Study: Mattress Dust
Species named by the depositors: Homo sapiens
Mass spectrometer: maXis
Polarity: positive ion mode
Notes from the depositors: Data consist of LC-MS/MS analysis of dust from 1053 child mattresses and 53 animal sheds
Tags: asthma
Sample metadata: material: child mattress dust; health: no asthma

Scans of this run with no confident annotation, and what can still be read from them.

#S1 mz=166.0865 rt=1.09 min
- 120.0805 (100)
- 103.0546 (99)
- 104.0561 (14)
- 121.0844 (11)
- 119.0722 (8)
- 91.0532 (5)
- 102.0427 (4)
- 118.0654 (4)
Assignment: [M+H]+ of C9H11NO2; best candidate, uncertain: Phenylalanine, NC(Cc1ccccc1)C(=O)O. (p = 0.67).
Candidates for C9H11NO2 [M+H]+, with the chance of each: Phenylalanine, NC(Cc1ccccc1)C(=O)O (0.67); something else (0.33)
Peak assignments: 91.0532: C7H7+ (C2H5NO2 lost); 103.0546: C8H7+ (CH5NO2 lost); 118.0654: C8H8N+ (CH4O2 lost); 120.0805: C8H10N+ (CH2O2 lost)

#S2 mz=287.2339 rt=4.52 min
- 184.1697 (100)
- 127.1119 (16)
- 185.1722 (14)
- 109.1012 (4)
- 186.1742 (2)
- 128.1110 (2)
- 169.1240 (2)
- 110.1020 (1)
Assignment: [M+H]+ of C15H30N2O3, probably carboxymethyl-dimethyl-[3-(octanoylamino)propyl]azanium, CCCCCCCC(=O)NCCC[N+](C)(C)CC(=O)[O-]. (p = 0.82).
Candidates for C15H30N2O3 [M+H]+, with the chance of each: carboxymethyl-dimethyl-[3-(octanoylamino)propyl]azanium, CCCCCCCC(=O)NCCC[N+](C)(C)CC(=O)[O-] (0.82); something else (0.18)
Peak assignments: 109.1012: C8H13+; 127.1119: C8H15O+ from *C(=O)CCCCCCC; 184.1697: C11H22NO+ from *CCCNC(=O)CCCCCCC

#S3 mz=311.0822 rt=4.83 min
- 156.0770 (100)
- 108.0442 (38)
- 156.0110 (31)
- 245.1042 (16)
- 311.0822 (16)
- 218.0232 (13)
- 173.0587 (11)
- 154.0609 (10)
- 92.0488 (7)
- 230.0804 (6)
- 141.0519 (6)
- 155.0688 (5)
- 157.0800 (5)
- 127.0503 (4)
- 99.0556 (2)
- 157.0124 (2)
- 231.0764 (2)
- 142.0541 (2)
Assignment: [M+H]+ of C12H14N4O4S, probably Sulfadimethoxine, COc1cc(NS(=O)(=O)c2ccc(N)cc2)nc(OC)n1. (p = 0.78).
Candidates for C12H14N4O4S [M+H]+, with the chance of each: Sulfadimethoxine, COc1cc(NS(=O)(=O)c2ccc(N)cc2)nc(OC)n1 (0.78); sulphamoprine, COc1cc(OC)nc(NS(=O)(=O)c2ccc(N)cc2)n1 (0.09); Sulfadoxine, COc1ncnc(NS(=O)(=O)c2ccc(N)cc2)c1OC (0.05); something else (0.08)
Peak assignments: 92.0488: C6H6N+ from *c1ccc(N)cc1; 108.0442: C6H6NO+; 154.0609: C6H8N3O2+ from *Nc1cc(OC)nc(OC)n1; 156.0110: C6H6NO2S+ from *S(=O)(=O)c1ccc(N)cc1; 156.0770: C6H10N3O2+ from *Nc1cc(OC)nc(OC)n1; 218.0232: C6H8N3O4S+ from *S(=O)(=O)Nc1cc(OC)nc(OC)n1; 245.1042: C12H13N4O2+ (H2O2S lost); 311.0822: precursor

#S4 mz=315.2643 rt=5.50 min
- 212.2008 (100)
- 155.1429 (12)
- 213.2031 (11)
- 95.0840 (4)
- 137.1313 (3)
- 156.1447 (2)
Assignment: [M+H]+ of C17H34N2O3; best candidate, uncertain: 2-[3-(decanoylamino)propyl-dimethylazaniumyl]acetate, CCCCCCCCCC(=O)NCCC[N+](C)(C)CC(=O)[O-]. (p = 0.54).
Candidates for C17H34N2O3 [M+H]+, with the chance of each: 2-[3-(decanoylamino)propyl-dimethylazaniumyl]acetate, CCCCCCCCCC(=O)NCCC[N+](C)(C)CC(=O)[O-] (0.54); something else (0.46)
Peak assignments: 155.1429: C10H19O+; 212.2008: C13H26NO+

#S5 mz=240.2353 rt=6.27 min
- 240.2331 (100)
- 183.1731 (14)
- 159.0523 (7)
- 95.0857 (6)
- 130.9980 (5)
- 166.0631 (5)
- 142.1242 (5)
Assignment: C15H30NO+; most likely C15H29NO as [M+H]+. No structure assigned. (p = 0.72).
Peak assignments: 95.0857: C7H11+; 142.1242: C8H16NO+ (C7H14 lost); 183.1731: C12H23O+ (C3H7N lost); 240.2331: precursor

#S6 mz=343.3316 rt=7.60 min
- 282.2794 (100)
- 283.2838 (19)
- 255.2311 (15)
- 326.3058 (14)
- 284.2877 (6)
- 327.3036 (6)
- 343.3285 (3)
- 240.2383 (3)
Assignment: C20H43N2O2+; most likely C20H42N2O2 as [M+H]+. No structure assigned. (p = 0.99).
Candidates for C20H42N2O2 [M+H]+, with the chance of each: N-[2-(2-hydroxyethylamino)ethyl]hexadecanamide, CCCCCCCCCCCCCCCC(=O)NCCNCCO (0.30); CCCCCCCCCCCCCCCC(=O)N(CCN)CCO (in silico) (0.09); something else (0.61)
Peak assignments: 255.2311: C16H31O2+ (C4H12N2 lost); 282.2794: C18H36NO+ (C2H7NO lost); 326.3058: C20H40NO2+ (NH3 lost); 327.3036: C19H39N2O2+ (CH4 lost); 343.3285: precursor

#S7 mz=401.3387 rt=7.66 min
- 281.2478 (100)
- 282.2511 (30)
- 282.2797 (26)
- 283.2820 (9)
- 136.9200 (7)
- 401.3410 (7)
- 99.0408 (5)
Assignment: C22H45N2O4+; most likely C22H44N2O4 as [M+H]+. No structure assigned. (p = 0.72).
Candidates for C22H44N2O4 [M+H]+, with the chance of each: CCCCCCCCCCCCCCCC(=O)NCCN(CCO)CC(=O)O (0.46); something else (0.54)
Peak assignments: 281.2478: C18H33O2+; 282.2797: C18H36NO+; 401.3410: precursor

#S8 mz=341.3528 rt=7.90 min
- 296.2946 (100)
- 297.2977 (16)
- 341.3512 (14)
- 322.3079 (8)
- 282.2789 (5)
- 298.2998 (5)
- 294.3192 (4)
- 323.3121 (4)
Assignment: [M+H]+ of C21H44N2O; probably N-[3-(dimethylamino)propyl]hexadecanamide, CCCCCCCCCCCCCCCC(=O)NCCCN(C)C or a near isomer. (p = 0.70).
Candidates for C21H44N2O [M+H]+, with the chance of each: N-[3-(dimethylamino)propyl]hexadecanamide, CCCCCCCCCCCCCCCC(=O)NCCCN(C)C (0.70); something else (0.30)
Peak assignments: 282.2789: C18H36NO+ (C3H9N lost); 296.2946: C19H38NO+ (C2H7N lost); 341.3512: precursor

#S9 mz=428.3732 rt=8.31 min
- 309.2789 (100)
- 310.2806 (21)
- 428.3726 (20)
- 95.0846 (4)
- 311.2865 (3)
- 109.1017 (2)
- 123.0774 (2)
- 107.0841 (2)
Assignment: Tentatively CCCCCCCCC=CCCCCCCCC(=O)OCC[N+](C)(CCO)CCO or a related isomer (C25H50NO4, [M]+). (p = 0.59).
Candidates for C25H50NO4 [M]+, with the chance of each: CCCCCCCCC=CCCCCCCCC(=O)OCC[N+](C)(CCO)CCO (0.59); something else (0.41)
Peak assignments: 309.2789: C20H37O2+; 428.3726: precursor

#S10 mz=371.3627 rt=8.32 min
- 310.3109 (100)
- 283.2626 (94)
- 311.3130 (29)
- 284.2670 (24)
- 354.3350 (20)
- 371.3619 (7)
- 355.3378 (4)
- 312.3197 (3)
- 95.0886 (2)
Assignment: C22H47N2O2+; most likely C22H46N2O2 as [M+H]+. No structure assigned. (p = 0.97).
Candidates for C22H46N2O2 [M+H]+, with the chance of each: N-[2-(2-hydroxyethylamino)ethyl]octadecanamide, CCCCCCCCCCCCCCCCCC(=O)NCCNCCO (0.30); N-(2-aminoethyl)-N-(2-hydroxyethyl)octadecanamide, CCCCCCCCCCCCCCCCCC(=O)N(CCN)CCO (0.03); something else (0.67)
Peak assignments: 283.2626: C18H35O2+ (C4H12N2 lost); 310.3109: C20H40NO+ (C2H7NO lost); 354.3350: C22H44NO2+ (NH3 lost); 371.3619: precursor

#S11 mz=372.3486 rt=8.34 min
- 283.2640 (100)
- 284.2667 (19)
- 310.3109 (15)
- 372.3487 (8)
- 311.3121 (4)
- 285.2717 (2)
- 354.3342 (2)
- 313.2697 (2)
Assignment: C22H46NO3+; most likely C22H45NO3 as [M+H]+. No structure assigned. (p = 0.82).
Candidates for C22H46NO3 [M]+, with the chance of each: 2-hexadecanoyloxyethyl-(2-hydroxyethyl)-dimethylazanium, CCCCCCCCCCCCCCCC(=O)OCC[N+](C)(C)CCO (0.11); something else (0.89)
Peak assignments: 283.2640: C18H35O2+ (C4H11NO lost); 310.3109: C20H40NO+ (C2H6O2 lost); 372.3487: precursor

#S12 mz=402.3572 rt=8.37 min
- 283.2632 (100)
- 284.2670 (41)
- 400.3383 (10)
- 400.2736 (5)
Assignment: Ion formula probably C23H48NO4+. (p = 0.78).
Candidates, with the chance of each: 2-hexadecanoyloxyethyl-bis(2-hydroxyethyl)-methylazanium, CCCCCCCCCCCCCCCC(=O)OCC[N+](C)(CCO)CCO as [M]+ (0.49); 2-[2-[2-(methylamino)ethoxy]ethoxy]ethyl hexadecanoate, CCCCCCCCCCCCCCCC(=O)OCCOCCOCCNC as [M+H]+ (0.06); something else (0.45)
Peak assignments: 283.2632: C18H35O2+

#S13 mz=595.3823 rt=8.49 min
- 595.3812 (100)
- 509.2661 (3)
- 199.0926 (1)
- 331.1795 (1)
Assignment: Ion formula probably C33H55O9+. A better scan would help confirm this.

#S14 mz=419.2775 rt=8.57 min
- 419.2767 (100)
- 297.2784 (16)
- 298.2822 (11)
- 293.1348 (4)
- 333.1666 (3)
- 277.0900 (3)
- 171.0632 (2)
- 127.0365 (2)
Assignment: Ion formula probably C23H40NaO5+. This ion alone may not settle the call. (p = 0.75).
Peak assignments: 127.0365: C4H8NaO3+; 293.1348: C14H22NaO5+; 297.2784: C19H37O2+; 333.1666: C17H26NaO5+ (C6H14 lost); 419.2767: precursor

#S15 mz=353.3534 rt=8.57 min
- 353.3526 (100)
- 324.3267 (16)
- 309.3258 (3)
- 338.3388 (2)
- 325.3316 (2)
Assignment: C22H45N2O+; most likely C22H44N2O as [M+H]+. No structure assigned. (p = 0.78).
Candidates, with the chance of each: 2-(2-heptadecyl-4,5-dihydroimidazol-1-yl)ethanol, CCCCCCCCCCCCCCCCCC1=NCCN1CCO as [M+H]+ (0.43); CCCCCCCCCCCCCCCC1=NCC[N+]1(CC)CCO as [M]+ (0.04); something else (0.53)
Peak assignments: 309.3258: C20H41N2+ (C2H4O lost); 324.3267: C21H42NO+ (CH3N lost); 353.3526: precursor

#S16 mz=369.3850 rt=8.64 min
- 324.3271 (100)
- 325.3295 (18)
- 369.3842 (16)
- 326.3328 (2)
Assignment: [M+H]+ of C23H48N2O; probably Stearamidopropyl dimethylamine, CCCCCCCCCCCCCCCCCC(=O)NCCCN(C)C or a near isomer. Likely class: Fatty Acyls. (p = 0.80).
Candidates for C23H48N2O [M+H]+, with the chance of each: Stearamidopropyl dimethylamine, CCCCCCCCCCCCCCCCCC(=O)NCCCN(C)C (0.80); something else (0.20)
Peak assignments: 324.3271: C21H42NO+ (C2H7N lost); 369.3842: precursor

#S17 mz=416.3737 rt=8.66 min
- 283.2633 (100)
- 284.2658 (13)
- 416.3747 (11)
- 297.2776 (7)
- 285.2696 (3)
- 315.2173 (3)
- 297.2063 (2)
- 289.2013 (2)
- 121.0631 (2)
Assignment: Ion formula probably C24H50NO4+. (p = 0.71).
Peak assignments: 283.2633: C18H35O2+; 297.2776: C19H37O2+; 416.3747: precursor

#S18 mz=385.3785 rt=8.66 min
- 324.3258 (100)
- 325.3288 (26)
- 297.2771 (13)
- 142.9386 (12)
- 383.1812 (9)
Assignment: C23H49N2O2+; most likely C23H48N2O2 as [M+H]+. No structure assigned. (p = 0.71).
Candidates for C23H48N2O2 [M+H]+, with the chance of each: N,N-dimethyl-3-(octadecanoylamino)propan-1-amine oxide, CCCCCCCCCCCCCCCCCC(=O)NCCC[N+](C)(C)[O-] (0.49); something else (0.51)
Peak assignments: 297.2771: C19H37O2+ (C4H12N2 lost); 324.3258: C21H42NO+ (C2H7NO lost)

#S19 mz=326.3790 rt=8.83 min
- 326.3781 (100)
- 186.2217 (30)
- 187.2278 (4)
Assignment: Didecyl-dimethylammonium, CCCCCCCCCC[N+](C)(C)CCCCCCCCCC or a close isomer (C22H48N, [M]+). Likely class: Organonitrogen compounds. (p = 0.96).
Candidates for C22H48N [M]+, with the chance of each: Didecyl-dimethylammonium, CCCCCCCCCC[N+](C)(C)CCCCCCCCCC (0.96); something else (0.04)
Peak assignments: 186.2217: C12H28N+; 326.3781: precursor

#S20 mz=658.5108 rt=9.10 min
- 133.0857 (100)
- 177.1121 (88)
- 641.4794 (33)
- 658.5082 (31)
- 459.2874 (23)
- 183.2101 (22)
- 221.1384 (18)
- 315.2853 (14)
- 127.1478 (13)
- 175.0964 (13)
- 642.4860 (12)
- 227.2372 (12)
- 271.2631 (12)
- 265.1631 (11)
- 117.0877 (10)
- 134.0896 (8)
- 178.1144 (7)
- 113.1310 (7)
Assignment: C33H72NO11+; most likely C33H68O11 as [M+NH4]+. No structure assigned. (p = 0.96).
Candidates for C33H68O11 [M+NH4]+, with the chance of each: C13-Alcohol-10-ethoxylate, CCCCCCCCCCCCCOCCOCCOCCOCCOCCOCCOCCOCCOCCOCCO (0.26); CC(C)CCCCCCCCCCOCCOCCOCCOCCOCCOCCOCCOCCOCCOCCO (0.09); something else (0.65)
Peak assignments: 113.1310: C8H17+; 127.1478: C9H19+; 133.0857: C6H13O3+; 175.0964: C8H15O4+; 177.1121: C8H17O4+; 183.2101: C13H27+; 221.1384: C10H21O5+; 227.2372: C15H31O+; 265.1631: C12H25O6+; 271.2631: C17H35O2+; 641.4794: C33H69O11+ (NH3 lost); 658.5082: precursor

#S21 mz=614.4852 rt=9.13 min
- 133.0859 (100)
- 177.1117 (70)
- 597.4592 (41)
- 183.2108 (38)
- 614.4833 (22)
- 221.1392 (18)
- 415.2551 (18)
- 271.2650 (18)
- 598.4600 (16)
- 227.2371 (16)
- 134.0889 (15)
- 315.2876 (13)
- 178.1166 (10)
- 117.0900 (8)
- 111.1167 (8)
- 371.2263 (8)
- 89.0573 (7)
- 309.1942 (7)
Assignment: Tentatively CCCCCCCCCCCCCOCCOCCOCCOCCOCCOCCOCCOCCOCCO or a related isomer (C31H64O10, [M+NH4]+). (p = 0.51).
Candidates for C31H64O10 [M+NH4]+, with the chance of each: CCCCCCCCCCCCCOCCOCCOCCOCCOCCOCCOCCOCCOCCO (0.37); CC(C)CCCCCCCCCCOCCOCCOCCOCCOCCOCCOCCOCCOCCO (0.06); CCCCCCCCCCC(C)COCCOCCOCCOCCOCCOCCOCCOCCOCCO (0.04); something else (0.53)
Peak assignments: 111.1167: C8H15+; 117.0900: C6H13O2+; 133.0859: C6H13O3+; 177.1117: C8H17O4+; 183.2108: C13H27+; 221.1392: C10H21O5+; 227.2371: C15H31O+; 271.2650: C17H35O2+; 315.2876: C19H39O3+; 371.2263: C16H35O9+; 415.2551: C18H39O10+; 597.4592: C31H65O10+ (NH3 lost); 614.4833: precursor

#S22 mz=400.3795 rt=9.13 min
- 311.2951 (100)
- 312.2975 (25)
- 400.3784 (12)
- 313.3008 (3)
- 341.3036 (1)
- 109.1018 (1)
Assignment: Tentatively 2-hydroxyethyl-dimethyl-(2-octadecanoyloxyethyl)azanium, CCCCCCCCCCCCCCCCCC(=O)OCC[N+](C)(C)CCO or a related isomer (C24H50NO3, [M]+). (p = 0.59).
Candidates for C24H50NO3 [M]+, with the chance of each: 2-hydroxyethyl-dimethyl-(2-octadecanoyloxyethyl)azanium, CCCCCCCCCCCCCCCCCC(=O)OCC[N+](C)(C)CCO (0.59); something else (0.41)
Peak assignments: 311.2951: C20H39O2+ (C4H11NO lost); 400.3784: precursor

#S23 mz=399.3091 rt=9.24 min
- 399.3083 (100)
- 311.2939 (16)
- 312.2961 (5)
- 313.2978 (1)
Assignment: Tentatively 2-[2-[2-(2-tridecan-7-yloxyethoxy)ethoxy]ethoxy]ethanol, CCCCCCC(CCCCCC)OCCOCCOCCOCCO or a related isomer (C21H44O5, [M+Na]+). This ion alone may not settle the call. (p = 0.52).
Peak assignments: 311.2939: C20H39O2+ (CH5NaO3 lost); 399.3083: precursor

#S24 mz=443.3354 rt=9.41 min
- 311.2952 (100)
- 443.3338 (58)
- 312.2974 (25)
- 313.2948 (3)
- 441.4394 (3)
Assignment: C23H48NaO6+; most likely C23H48O6 as [M+Na]+. No structure assigned. This ion alone may not settle the call. (p = 0.85).
Peak assignments: 311.2952: C20H39O2+; 443.3338: precursor

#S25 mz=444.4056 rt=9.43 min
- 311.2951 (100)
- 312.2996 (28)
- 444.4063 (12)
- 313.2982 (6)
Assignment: Ion formula probably C26H54NO4+. (p = 0.68).
Candidates for C26H54NO4 [M]+, with the chance of each: CCCCCCCCCCCCCCCCCC(=O)OCC[N+](C)(C)CCOCCO (in silico) (0.11); something else (0.89)
Peak assignments: 311.2951: C20H39O2+; 444.4063: precursor
